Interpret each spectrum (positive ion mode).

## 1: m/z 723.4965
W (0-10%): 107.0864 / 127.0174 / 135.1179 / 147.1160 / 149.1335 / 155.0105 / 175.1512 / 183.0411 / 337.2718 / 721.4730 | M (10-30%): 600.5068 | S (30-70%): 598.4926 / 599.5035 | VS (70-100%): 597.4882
C41H72O8P+; most likely C41H71O8P as [M+H]+. No structure assigned. A better scan would help confirm this. tR 728 s.
Annotated peaks: 107.0864 C8H11+; 135.1179 C10H15+; 149.1335 C11H17+; 155.0105 C3H8O5P+; 183.0411 C5H12O5P+; 599.5035 C39H67O4+
Ranked candidates for C41H71O8P [M+H]+: CCC=CCC=CCC=CCCCCCCCC(=O)OC(COC(=O)CCCCCCCC=CCC=CCCCCC)COP(=O)(O)OCC: 26%; not listed: 74%

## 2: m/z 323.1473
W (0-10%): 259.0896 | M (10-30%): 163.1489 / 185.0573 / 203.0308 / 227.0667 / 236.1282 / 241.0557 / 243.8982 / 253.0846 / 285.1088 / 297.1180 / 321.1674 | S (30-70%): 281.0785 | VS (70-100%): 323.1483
Tentative composition C15H24NaO6+. The call may need more than this one scan. tR 729 s.

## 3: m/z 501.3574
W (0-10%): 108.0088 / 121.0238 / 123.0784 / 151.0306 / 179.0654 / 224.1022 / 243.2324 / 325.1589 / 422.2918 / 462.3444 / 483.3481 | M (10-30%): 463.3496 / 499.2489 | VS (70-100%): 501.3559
Tentative composition C31H49O5+. tR 730 s.

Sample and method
Organism or sample type: Citrus sinensis
Instrument: maXis 4G
Preparation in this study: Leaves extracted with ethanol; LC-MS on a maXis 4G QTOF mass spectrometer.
Method: maXis 4G LC-MS
Extract: ethanol
Material: leaf
Data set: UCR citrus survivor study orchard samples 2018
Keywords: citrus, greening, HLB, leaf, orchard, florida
